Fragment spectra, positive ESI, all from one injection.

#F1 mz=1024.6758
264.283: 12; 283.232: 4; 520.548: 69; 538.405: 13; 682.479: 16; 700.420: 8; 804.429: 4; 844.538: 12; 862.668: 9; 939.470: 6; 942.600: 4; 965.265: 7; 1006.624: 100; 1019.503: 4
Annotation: Ion formula probably C52H98NO18+. A better scan would help confirm this. Some main peaks are unassigned, so the spectrum may be mixed. Retention time: 17.8 min.

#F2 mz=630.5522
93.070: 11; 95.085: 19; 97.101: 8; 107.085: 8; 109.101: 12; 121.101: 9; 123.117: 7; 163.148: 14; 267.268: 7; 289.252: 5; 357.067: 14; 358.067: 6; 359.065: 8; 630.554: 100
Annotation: Ion formula probably C41H73O4+. What was isolated is the M+1 isotope of that ion. Retention time: 17.8 min.

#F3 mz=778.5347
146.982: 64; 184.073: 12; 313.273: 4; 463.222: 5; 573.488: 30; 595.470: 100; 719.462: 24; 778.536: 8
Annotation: Ion formula probably C42H78NNaO8P+. Likely class: Glycerophospholipids. Retention time: 17.9 min.
Annotated peaks: 146.982 C2H5NaO4P+; 463.222 C23H37NaO6P+; 573.488 C37H65O4+; 719.462 C39H69NaO8P+ loss of C3H9N; 778.536 C42H78NNaO8P+ (precursor)

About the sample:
Source: Homo sapiens
MS platform: LTQ Velos ETD
Clinical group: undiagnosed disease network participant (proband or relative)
Method: LC-MS/MS lipidomics positive mode
Material: blood plasma
Project: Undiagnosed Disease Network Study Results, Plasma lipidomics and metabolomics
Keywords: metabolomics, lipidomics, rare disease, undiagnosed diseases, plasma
